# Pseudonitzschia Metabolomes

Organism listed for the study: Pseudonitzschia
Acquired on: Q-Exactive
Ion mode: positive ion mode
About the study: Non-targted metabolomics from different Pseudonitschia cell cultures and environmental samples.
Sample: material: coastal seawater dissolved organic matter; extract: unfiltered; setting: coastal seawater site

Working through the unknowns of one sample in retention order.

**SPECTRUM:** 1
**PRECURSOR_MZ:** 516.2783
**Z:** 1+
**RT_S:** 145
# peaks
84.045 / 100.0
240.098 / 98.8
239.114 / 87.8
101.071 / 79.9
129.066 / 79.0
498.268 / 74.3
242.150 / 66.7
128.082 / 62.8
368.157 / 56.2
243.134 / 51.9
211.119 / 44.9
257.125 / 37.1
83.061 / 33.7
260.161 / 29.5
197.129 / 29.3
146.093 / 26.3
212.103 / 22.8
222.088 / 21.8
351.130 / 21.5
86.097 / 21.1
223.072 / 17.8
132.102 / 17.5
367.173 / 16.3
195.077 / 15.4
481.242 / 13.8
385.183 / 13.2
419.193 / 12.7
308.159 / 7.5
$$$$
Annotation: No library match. No confident formula. Small ions: 146.093 C5H12N3O2+, 132.102 C6H14NO2+, 129.066 C5H9N2O2+, 128.082 C5H10N3O+, 101.071 C4H9N2O+, 86.097 C5H12N+, 84.045 C4H6NO+, 83.061 C4H7N2+. Commonly read as 84.045 (glutamate or glutamine fragment), though other structures fit.

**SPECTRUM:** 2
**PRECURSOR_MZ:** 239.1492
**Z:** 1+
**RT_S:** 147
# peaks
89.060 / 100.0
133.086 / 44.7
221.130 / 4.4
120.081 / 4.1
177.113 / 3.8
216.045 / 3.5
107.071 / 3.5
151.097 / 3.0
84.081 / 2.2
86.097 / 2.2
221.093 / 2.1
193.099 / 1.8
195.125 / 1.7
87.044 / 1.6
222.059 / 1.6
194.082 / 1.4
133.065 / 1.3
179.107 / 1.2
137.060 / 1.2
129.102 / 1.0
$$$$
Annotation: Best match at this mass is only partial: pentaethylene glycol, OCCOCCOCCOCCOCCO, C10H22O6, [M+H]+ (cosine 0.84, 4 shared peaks). No confident formula. Small ions: 133.086 C6H13O3+, 89.060 C4H9O2+. Commonly read as 133.086 (polyethylene glycol unit), 89.060 (polyethylene glycol unit), though other structures fit.

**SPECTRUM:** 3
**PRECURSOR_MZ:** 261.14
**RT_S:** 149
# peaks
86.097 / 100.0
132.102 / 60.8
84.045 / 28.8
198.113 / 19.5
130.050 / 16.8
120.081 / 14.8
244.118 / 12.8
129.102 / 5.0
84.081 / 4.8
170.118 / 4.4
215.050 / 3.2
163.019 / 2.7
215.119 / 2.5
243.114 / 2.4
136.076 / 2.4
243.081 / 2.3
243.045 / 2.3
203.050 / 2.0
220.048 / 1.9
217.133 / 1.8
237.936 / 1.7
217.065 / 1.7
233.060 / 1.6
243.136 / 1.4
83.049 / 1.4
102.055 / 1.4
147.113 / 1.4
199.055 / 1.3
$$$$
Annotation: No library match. No confident formula. Small ions: 132.102 C6H14NO2+, 86.097 C5H12N+, 84.045 C4H6NO+. Commonly read as 86.097 (leucine or isoleucine immonium), 84.045 (glutamate or glutamine fragment), though other structures fit.

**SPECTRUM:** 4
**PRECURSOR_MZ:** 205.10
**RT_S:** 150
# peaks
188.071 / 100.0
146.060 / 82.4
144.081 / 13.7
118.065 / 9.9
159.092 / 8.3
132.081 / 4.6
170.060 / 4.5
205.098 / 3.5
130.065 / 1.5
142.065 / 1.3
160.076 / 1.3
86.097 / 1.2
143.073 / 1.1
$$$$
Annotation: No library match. No confident formula.

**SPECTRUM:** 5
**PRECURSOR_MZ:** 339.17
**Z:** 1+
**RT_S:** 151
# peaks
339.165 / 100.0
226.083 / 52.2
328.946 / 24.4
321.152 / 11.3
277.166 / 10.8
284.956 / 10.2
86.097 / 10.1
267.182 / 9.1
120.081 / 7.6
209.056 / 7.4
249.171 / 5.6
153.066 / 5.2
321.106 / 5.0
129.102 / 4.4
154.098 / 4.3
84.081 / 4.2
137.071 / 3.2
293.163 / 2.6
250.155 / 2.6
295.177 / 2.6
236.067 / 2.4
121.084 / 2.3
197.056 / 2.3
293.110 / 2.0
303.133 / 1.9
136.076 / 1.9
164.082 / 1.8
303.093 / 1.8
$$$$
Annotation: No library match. No confident formula. Small ions: 154.098 C7H12N3O+, 129.102 C6H13N2O+, 120.081 C8H10N+, 86.097 C5H12N+, 84.081 C5H10N+. Commonly read as 86.097 (leucine or isoleucine immonium), though other structures fit.

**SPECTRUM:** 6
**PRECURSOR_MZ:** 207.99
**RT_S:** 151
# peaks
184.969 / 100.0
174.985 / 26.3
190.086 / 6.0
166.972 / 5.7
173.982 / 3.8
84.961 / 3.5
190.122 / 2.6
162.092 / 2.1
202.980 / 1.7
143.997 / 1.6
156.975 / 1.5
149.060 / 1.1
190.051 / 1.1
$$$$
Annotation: Reads as inorganic or metal-containing ion. Estimated probability 0.80.

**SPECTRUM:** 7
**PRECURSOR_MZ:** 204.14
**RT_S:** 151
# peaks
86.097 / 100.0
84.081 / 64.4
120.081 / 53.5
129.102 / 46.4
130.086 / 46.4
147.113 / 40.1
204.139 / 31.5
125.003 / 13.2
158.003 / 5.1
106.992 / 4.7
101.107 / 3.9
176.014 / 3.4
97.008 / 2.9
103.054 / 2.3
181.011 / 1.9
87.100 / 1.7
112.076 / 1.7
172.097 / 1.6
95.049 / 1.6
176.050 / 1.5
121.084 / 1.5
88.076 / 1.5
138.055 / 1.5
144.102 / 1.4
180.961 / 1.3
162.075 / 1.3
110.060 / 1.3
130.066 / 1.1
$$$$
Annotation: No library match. No confident formula. Small ions: 120.081 C8H10N+, 86.097 C5H12N+, 84.081 C5H10N+. Commonly read as 120.081 (phenylalanine immonium), 86.097 (leucine or isoleucine immonium), 84.081 (lysine or pipecolate immonium), though other structures fit.

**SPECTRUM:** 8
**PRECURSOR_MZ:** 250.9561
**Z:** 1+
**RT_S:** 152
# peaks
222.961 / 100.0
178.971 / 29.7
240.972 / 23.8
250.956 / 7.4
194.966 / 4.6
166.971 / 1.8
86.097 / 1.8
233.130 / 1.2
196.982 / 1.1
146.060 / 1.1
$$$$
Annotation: Reads as inorganic or metal-containing ion. Estimated probability 0.80.
